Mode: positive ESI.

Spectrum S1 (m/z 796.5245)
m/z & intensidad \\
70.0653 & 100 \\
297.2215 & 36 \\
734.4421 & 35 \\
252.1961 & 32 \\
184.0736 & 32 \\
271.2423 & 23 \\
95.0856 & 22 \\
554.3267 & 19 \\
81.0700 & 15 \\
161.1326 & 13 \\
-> Small ions: 161.1326 C12H17+, 95.0856 C7H11+, 81.0700 C6H9+, 70.0653 C4H8N+. Possible markers: 70.0653 (proline immonium). RT 9.1 min.

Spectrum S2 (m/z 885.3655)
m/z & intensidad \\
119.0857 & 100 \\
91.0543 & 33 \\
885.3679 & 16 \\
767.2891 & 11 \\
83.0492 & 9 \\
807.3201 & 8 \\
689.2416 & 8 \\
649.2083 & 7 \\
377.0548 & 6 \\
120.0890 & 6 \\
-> Small ions: 119.0857 C9H11+, 91.0543 C7H7+, 83.0492 C5H7O+. Possible markers: 91.0543 (benzyl or tropylium). RT 9.2 min.

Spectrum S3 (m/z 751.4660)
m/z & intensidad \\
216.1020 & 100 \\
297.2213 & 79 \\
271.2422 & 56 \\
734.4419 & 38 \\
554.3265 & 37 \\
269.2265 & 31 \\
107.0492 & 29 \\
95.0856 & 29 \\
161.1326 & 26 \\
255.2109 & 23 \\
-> Ranked ion formulas (unconfirmed): C47H63N2O6+ (score 0.18, explains 100%); C45H64N2NaO6+ (score 0.16, explains 100%). Small ions: 161.1326 C12H17+, 107.0492 C7H7O+, 95.0856 C7H11+. RT 9.2 min.

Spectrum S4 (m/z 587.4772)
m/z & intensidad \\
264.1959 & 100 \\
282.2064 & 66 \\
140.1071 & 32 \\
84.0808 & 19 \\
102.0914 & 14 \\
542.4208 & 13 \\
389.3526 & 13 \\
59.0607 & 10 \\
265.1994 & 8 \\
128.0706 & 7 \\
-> Ranked ion formulas (unconfirmed): C36H63N2O4+ (score 0.20, explains 92%). Losses from the precursor: C2H7N to 542.4208. Small ions: 140.1071 C8H14NO+, 128.0706 C6H10NO2+, 102.0914 C5H12NO+, 84.0808 C5H10N+, 59.0607 C2H7N2+. Possible markers: 84.0808 (lysine or pipecolate immonium). RT 9.3 min.

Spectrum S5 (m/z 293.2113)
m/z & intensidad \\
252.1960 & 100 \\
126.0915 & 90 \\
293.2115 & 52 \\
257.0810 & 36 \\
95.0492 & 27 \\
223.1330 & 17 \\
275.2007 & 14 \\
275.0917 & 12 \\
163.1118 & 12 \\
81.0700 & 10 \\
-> The ion is C18H29O3+. Some main peaks are unassigned, so the spectrum may be mixed. RT 9.2 min.

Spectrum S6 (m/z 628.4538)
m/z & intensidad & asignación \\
628.4558 & 100 & precursor \\
377.2663 & 28 & C21H38NaO4+ \\
274.1780 & 11 & C15H25NNaO2+ \\
448.2845 & 4 &  \\
378.2701 & 3 &  \\
430.2737 & 3 &  \\
178.0501 & 3 & C9H8NO3+ \\
81.0700 & 2 & C6H9+ \\
95.0856 & 2 & C7H11+ \\
133.1013 & 2 & C10H13+ \\
-> Best ion formula, uncertain: C36H63NNaO6+. This ion alone may not settle the call. Estimated probability 0.62. RT 9.1 min.

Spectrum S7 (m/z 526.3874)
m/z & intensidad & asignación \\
526.3870 & 100 & precursor \\
70.0653 & 55 & C4H8N+ \\
508.4362 & 40 &  \\
221.1149 & 34 & C11H18NaO3+ \\
252.1960 & 21 & C15H26NO2+ \\
270.2066 & 20 & C15H28NO3+ \\
88.0757 & 16 & C4H10NO+ \\
81.0700 & 12 & C6H9+ \\
95.0856 & 12 & C7H11+ \\
206.1541 & 11 & C13H20NO+ \\
-> Best ion formula, uncertain: C31H53NNaO4+. This ion alone may not settle the call. Estimated probability 0.69. RT 9.0 min.

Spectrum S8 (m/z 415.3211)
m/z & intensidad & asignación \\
95.0492 & 100 & C6H7O+ \\
137.0963 & 46 & C9H13O+ \\
177.1275 & 39 & C12H17O+ \\
214.1075 & 29 &  \\
58.0655 & 29 &  \\
119.0856 & 23 & C9H11+ \\
373.2736 & 20 & C24H37O3+ \\
415.3156 & 20 &  \\
81.0700 & 19 & C6H9+ \\
95.0856 & 19 & C7H11+ \\
-> Best ion formula, uncertain: C27H43O3+. Estimated probability 0.86. RT 9.2 min.
Possible structures (probability): Calcitetrol, C=C1C(=CC=C2CCCC3(C)C2CCC3C(C)CCC(O)C(C)(C)O)CC(O)CC1O as [M+H-H2O]+, p=0.07 | delta7-Dafachronic acid, CC(CCCC(C)C1CCC2C3=CCC4CC(=O)CCC4(C)C3CCC21C)C(=O)O as [M+H]+, p=0.03 | not listed, p=0.90

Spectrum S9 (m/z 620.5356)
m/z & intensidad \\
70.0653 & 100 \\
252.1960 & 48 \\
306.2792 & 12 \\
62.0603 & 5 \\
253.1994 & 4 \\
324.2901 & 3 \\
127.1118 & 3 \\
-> Ranked ion formulas (unconfirmed): C37H70N3O4+ (score 0.27, explains 87%). Small ions: 70.0653 C4H8N+, 62.0603 C2H8NO+. Possible markers: 70.0653 (proline immonium). RT 9.2 min.

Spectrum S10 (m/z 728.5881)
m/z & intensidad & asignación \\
89.0597 & 100 &  \\
133.0860 & 57 &  \\
71.0856 & 25 & C5H11+ \\
57.0702 & 23 & C4H9+ \\
177.1122 & 22 &  \\
85.1012 & 19 & C6H13+ \\
73.0648 & 9 & C4H9O+ \\
87.0441 & 8 & C4H7O2+ \\
97.1013 & 8 & C7H13+ \\
117.0910 & 8 & C6H13O2+ \\
-> [M+NH4]+ of C38H78O11; a weak lead is CCCCCCCCCCCCCCCCCCOCCOCCOCCOCCOCCOCCOCCOCCOCCOCCO or something close to it. Likely class: Organooxygen compounds. Estimated probability 0.68. RT 9.3 min.
Possible structures for C38H78O11 [M+NH4]+ (probability): CCCCCCCCCCCCCCCCCCOCCOCCOCCOCCOCCOCCOCCOCCOCCOCCO, p=0.68 | not listed, p=0.32

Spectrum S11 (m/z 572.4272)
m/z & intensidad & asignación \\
572.4287 & 100 & precursor \\
224.1646 & 9 & C13H22NO2+ \\
290.1728 & 8 & C15H25NNaO3+ \\
250.1803 & 6 & C15H24NO2+ \\
274.1779 & 6 & C15H25NNaO2+ \\
322.2719 & 5 & C18H37NNaO2+ \\
81.0699 & 5 & C6H9+ \\
95.0856 & 5 & C7H11+ \\
70.0653 & 4 & C4H8N+ \\
291.1756 & 3 &  \\
-> Ion C33H59NNaO5+, likely [M+Na]+ of C33H59NO5; structure open. This ion alone may not settle the call. Estimated probability 0.82. RT 9.1 min.

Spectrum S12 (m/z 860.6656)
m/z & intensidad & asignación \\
89.0597 & 100 & C4H9O2+ \\
133.0860 & 53 & C6H13O3+ \\
71.0856 & 24 & C5H11+ \\
85.1012 & 19 & C6H13+ \\
177.1122 & 19 & C8H17O4+ \\
87.0441 & 13 & C4H7O2+ \\
117.0910 & 10 & C6H13O2+ \\
73.0648 & 10 & C4H9O+ \\
130.0864 & 8 &  \\
97.1013 & 8 & C7H13+ \\
-> Ion C44H94NO14+, likely [M+NH4]+ of C44H90O14; structure open. Estimated probability 0.86. RT 9.2 min.
Possible structures for C44H90O14 [M+NH4]+ (probability): CCCCCCCCCCCCCCCCCCOCCOCCOCCOCCOCCOCCOCCOCCOCCOCCOCCOCCOCCO, p=0.51 | not listed, p=0.49

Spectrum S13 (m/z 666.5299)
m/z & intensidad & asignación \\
227.1279 & 100 & C12H19O4+ \\
351.2531 & 60 & C21H35O4+ \\
81.0700 & 56 & C6H9+ \\
95.0856 & 51 & C7H11+ \\
337.2739 & 47 & C21H37O3+ \\
67.0544 & 38 & C5H7+ \\
613.4820 & 35 & C39H65O5+ \\
99.0805 & 30 & C6H11O+ \\
109.1013 & 30 & C8H13+ \\
93.0700 & 26 & C7H9+ \\
-> Best ion formula, uncertain: C39H72NO7+. This ion alone may not settle the call. Estimated probability 0.54. RT 9.3 min.

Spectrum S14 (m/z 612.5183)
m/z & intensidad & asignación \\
81.0700 & 100 & C6H9+ \\
277.2162 & 98 & C18H29O2+ \\
95.0856 & 97 & C7H11+ \\
67.0544 & 71 & C5H7+ \\
109.1012 & 66 & C8H13+ \\
60.0447 & 53 &  \\
83.0855 & 52 & C6H11+ \\
97.1013 & 51 & C7H13+ \\
69.0700 & 50 & C5H9+ \\
279.2323 & 48 & C18H31O2+ \\
-> Best ion formula, uncertain: C36H70NO6+. A better scan would help confirm this. Estimated probability 0.53. RT 9.3 min.

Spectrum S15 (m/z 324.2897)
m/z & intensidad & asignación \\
62.0603 & 100 & C2H8NO+ \\
324.2897 & 17 & precursor \\
81.0699 & 12 & C6H9+ \\
95.0856 & 12 & C7H11+ \\
69.0700 & 7 & C5H9+ \\
67.0544 & 7 & C5H7+ \\
109.1012 & 6 & C8H13+ \\
83.0855 & 6 & C6H11+ \\
57.0702 & 5 & C4H9+ \\
97.1013 & 5 & C7H13+ \\
-> A weak lead: NAE 18:2, C20H37NO2, [M+H]+. Estimated probability 0.68. RT 9.1 min.

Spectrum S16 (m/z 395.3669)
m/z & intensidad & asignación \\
395.3686 & 100 & precursor \\
69.0700 & 52 & C5H9+ \\
81.0700 & 46 & C6H9+ \\
145.1013 & 46 & C11H13+ \\
159.1169 & 41 & C12H15+ \\
95.0856 & 31 & C7H11+ \\
133.1013 & 29 & C10H13+ \\
147.1169 & 27 & C11H15+ \\
83.0856 & 26 & C6H11+ \\
57.0702 & 20 & C4H9+ \\
-> Ion C29H47+, likely [M+H-2H2O]+ of C29H50O2; structure open. Likely class: Steroids and steroid derivatives. Estimated probability 0.86. RT 9.3 min.

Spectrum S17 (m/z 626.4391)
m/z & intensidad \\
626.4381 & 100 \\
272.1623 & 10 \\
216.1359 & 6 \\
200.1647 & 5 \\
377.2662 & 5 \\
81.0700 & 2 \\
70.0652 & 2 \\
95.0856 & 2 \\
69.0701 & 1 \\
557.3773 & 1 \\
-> Small ions: 95.0856 C7H11+, 81.0700 C6H9+, 70.0652 C4H8N+, 69.0701 C5H9+. Possible markers: 70.0652 (proline immonium). RT 9.3 min.

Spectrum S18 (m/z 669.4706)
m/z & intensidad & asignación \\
669.4697 & 100 & precursor \\
377.3203 & 68 & C28H41+ \\
69.0700 & 41 & C5H9+ \\
333.2037 & 22 & C18H30NaO4+ \\
83.0856 & 13 & C6H11+ \\
378.3237 & 12 &  \\
251.1795 & 11 & C19H23+ \\
81.0700 & 10 & C6H9+ \\
317.2088 & 9 & C18H30NaO3+ \\
57.0702 & 9 & C4H9+ \\
-> Best ion formula, uncertain: C39H66NaO7+. RT 9.1 min.

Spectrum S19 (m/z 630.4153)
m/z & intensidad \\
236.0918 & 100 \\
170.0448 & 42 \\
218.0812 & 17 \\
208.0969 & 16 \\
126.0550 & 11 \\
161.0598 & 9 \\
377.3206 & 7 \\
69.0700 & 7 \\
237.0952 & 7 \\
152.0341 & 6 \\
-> Ranked ion formulas (unconfirmed): C40H56NO5+ (score 0.84, explains 89%). If C40H56NO5+: fragments: 377.3206 C28H41+, 236.0918 C12H14NO4+, 218.0812 C12H12NO3+, 208.0969 C11H14NO3+, 170.0448 C7H8NO4+, 161.0598 C10H9O2+, 152.0341 C7H6NO3+, 126.0550 C6H8NO2+, 69.0700 C5H9+. RT 9.0 min.

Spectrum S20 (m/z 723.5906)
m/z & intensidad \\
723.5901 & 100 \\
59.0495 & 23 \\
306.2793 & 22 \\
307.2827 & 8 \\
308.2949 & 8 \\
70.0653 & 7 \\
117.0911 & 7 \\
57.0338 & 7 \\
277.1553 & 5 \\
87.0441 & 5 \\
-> Small ions: 117.0911 C6H13O2+, 87.0441 C4H7O2+, 70.0653 C4H8N+, 59.0495 C3H7O+, 57.0338 C3H5O+. Possible markers: 70.0653 (proline immonium). RT 9.2 min.

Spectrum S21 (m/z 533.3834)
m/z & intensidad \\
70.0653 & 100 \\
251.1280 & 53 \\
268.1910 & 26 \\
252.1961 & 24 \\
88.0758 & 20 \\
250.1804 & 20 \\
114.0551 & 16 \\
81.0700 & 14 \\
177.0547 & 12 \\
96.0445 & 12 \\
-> Small ions: 114.0551 C5H8NO2+, 96.0445 C5H6NO+, 88.0758 C4H10NO+, 81.0700 C6H9+, 70.0653 C4H8N+. Possible markers: 70.0653 (proline immonium). RT 9.2 min.

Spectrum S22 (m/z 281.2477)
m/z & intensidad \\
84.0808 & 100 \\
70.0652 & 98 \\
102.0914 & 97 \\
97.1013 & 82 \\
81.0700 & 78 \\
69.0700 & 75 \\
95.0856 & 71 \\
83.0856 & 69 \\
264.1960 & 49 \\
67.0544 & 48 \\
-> Small ions: 97.1013 C7H13+, 95.0856 C7H11+, 83.0856 C6H11+, 81.0700 C6H9+, 70.0652 C4H8N+, 69.0700 C5H9+, 67.0544 C5H7+. Possible markers: 70.0652 (proline immonium). RT 9.0 min.

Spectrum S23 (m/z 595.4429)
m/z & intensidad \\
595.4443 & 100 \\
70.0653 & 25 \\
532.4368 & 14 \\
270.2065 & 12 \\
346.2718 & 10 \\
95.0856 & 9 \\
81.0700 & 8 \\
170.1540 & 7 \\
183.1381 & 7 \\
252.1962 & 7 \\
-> Ranked ion formulas (unconfirmed): C32H59N4O6+ (score 0.10, explains 84%). Small ions: 170.1540 C10H20NO+, 95.0856 C7H11+, 81.0700 C6H9+, 70.0653 C4H8N+. Possible markers: 70.0653 (proline immonium). RT 9.1 min.

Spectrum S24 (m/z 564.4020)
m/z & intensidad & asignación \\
564.4020 & 100 & precursor \\
264.1959 & 34 & C16H26NO2+ \\
140.1071 & 23 & C8H14NO+ \\
308.2947 & 10 & C20H38NO+ \\
182.1540 & 10 & C11H20NO+ \\
84.0808 & 4 & C5H10N+ \\
282.2066 & 4 & C16H28NO3+ \\
62.0603 & 3 & C2H8NO+ \\
326.3054 & 3 & C20H40NO2+ \\
70.0653 & 3 & C4H8N+ \\
-> Best ion formula, uncertain: C31H59KNO5+. This ion alone may not settle the call. Estimated probability 0.63. RT 9.3 min.

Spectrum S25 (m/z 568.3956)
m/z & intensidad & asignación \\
288.1960 & 100 & C18H26NO2+ \\
288.1578 & 56 & C15H23NNaO3+ \\
568.3893 & 19 &  \\
255.1493 & 17 &  \\
237.1388 & 14 &  \\
221.1150 & 12 & C11H18NaO3+ \\
289.1993 & 8 &  \\
69.0700 & 5 & C5H9+ \\
483.3452 & 4 & C29H48NaO4+ \\
70.0653 & 4 & C4H8N+ \\
-> Best ion formula, uncertain: C33H55NNaO5+. This ion alone may not settle the call. Estimated probability 0.88. RT 9.3 min.

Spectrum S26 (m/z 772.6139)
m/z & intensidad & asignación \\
89.0598 & 100 & C4H9O2+ \\
133.0860 & 56 & C6H13O3+ \\
71.0857 & 27 & C5H11+ \\
57.0702 & 25 & C4H9+ \\
177.1123 & 20 & C8H17O4+ \\
85.1013 & 19 & C6H13+ \\
184.0735 & 12 & C9H12O4+• \\
87.0441 & 10 & C4H7O2+ \\
117.0911 & 10 & C6H13O2+ \\
73.0649 & 9 & C4H9O+ \\
-> [M+NH4]+ of C40H82O12; a weak lead is CCCCCCCCCCCCCCCCCCOCCOCCOCCOCCOCCOCCOCCOCCOCCOCCOCCO or something close to it. Likely class: Organooxygen compounds. Estimated probability 0.57. RT 9.3 min.
Possible structures for C40H82O12 [M+NH4]+ (probability): CCCCCCCCCCCCCCCCCCOCCOCCOCCOCCOCCOCCOCCOCCOCCOCCOCCO, p=0.57 | not listed, p=0.43

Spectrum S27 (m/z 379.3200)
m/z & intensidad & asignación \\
81.0700 & 100 & C6H9+ \\
109.1013 & 99 & C8H13+ \\
95.0856 & 97 & C7H11+ \\
69.0700 & 73 & C5H9+ \\
67.0544 & 70 & C5H7+ \\
123.1169 & 52 & C9H15+ \\
338.2842 & 49 &  \\
379.3220 & 47 & precursor \\
121.1012 & 33 & C9H13+ \\
83.0856 & 32 & C6H11+ \\
-> A weak lead: FA 24:3;O, C24H42O3, [M+H]+. Estimated probability 0.50. RT 9.1 min.

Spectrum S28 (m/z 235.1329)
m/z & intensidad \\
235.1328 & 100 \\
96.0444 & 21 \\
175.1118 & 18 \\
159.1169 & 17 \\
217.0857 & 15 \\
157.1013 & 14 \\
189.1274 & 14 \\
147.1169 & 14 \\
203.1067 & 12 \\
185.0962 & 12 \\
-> Losses from the precursor: CH4O to 203.1067, CH2O2 to 189.1274, C2H4O2 to 175.1118. Small ions: 159.1169 C12H15+, 157.1013 C12H13+, 147.1169 C11H15+. RT 9.3 min.

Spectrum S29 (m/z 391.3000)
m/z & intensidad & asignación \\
149.0234 & 100 &  \\
391.2995 & 79 & precursor \\
268.1823 & 63 & C19H24O+• \\
123.1169 & 23 & C9H15+ \\
81.0700 & 15 & C6H9+ \\
71.0856 & 15 & C5H11+ \\
57.0702 & 12 & C4H9+ \\
167.0339 & 12 &  \\
269.1858 & 9 &  \\
253.1589 & 8 & C18H21O+ \\
-> Best ion formula, uncertain: C28H39O+. This ion alone may not settle the call. Estimated probability 0.86. RT 9.3 min.

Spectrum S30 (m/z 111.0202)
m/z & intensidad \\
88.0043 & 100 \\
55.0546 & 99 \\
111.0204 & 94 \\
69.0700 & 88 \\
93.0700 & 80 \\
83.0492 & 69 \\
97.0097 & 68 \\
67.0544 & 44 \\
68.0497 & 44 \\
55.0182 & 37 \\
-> Small ions: 55.0182 C3H3O+. RT 9.1 min.

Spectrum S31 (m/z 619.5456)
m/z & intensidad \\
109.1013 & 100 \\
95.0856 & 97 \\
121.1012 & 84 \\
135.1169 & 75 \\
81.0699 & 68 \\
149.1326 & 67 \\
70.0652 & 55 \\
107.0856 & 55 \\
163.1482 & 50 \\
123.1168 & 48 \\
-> Small ions: 163.1482 C12H19+, 149.1326 C11H17+, 135.1169 C10H15+, 123.1168 C9H15+, 121.1012 C9H13+, 109.1013 C8H13+, 107.0856 C8H11+, 95.0856 C7H11+, 81.0699 C6H9+, 70.0652 C4H8N+. Possible markers: 70.0652 (proline immonium). RT 9.0 min.

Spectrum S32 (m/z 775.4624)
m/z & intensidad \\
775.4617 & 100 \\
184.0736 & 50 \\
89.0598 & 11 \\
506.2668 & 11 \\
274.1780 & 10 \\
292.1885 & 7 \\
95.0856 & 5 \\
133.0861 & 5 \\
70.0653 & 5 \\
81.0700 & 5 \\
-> Small ions: 133.0861 C6H13O3+, 95.0856 C7H11+, 89.0598 C4H9O2+, 81.0700 C6H9+, 70.0653 C4H8N+. Possible markers: 89.0598 (polyethylene glycol unit). RT 9.3 min.

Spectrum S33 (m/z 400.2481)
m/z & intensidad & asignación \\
166.1102 & 100 &  \\
201.1640 & 81 & C15H21+ \\
249.1964 & 38 &  \\
145.1013 & 30 & C11H13+ \\
206.1541 & 28 & C13H20NO+ \\
196.0971 & 27 & C10H14NO3+ \\
197.1650 & 25 &  \\
152.1435 & 25 & C10H18N+ \\
400.2437 & 23 &  \\
107.0856 & 22 & C8H11+ \\
-> Best ion formula, uncertain: C24H34NO4+. Estimated probability 0.86. RT 9.1 min.

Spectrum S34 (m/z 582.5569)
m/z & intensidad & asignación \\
184.1697 & 100 & C11H22NO+ \\
582.5567 & 93 & precursor \\
170.1540 & 8 & C10H20NO+ \\
200.1647 & 5 & C11H22NO2+ \\
185.1732 & 5 &  \\
127.1118 & 5 & C8H15O+ \\
382.3677 & 5 & C24H48NO2+ \\
280.1907 & 5 & C16H26NO3+ \\
72.0809 & 3 &  \\
70.0653 & 2 &  \\
-> Best ion formula, uncertain: C35H72N3O3+. A better scan would help confirm this. Estimated probability 0.72. RT 9.1 min.

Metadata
Species named by the depositors: Alternaria
Acquired on: Q Exactive
Study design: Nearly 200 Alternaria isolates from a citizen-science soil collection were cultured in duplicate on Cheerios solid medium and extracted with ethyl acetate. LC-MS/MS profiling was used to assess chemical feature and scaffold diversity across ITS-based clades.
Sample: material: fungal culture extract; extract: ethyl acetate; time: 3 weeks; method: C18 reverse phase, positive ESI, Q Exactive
Title: Chemical and Genetic Fungal Diversity
Repository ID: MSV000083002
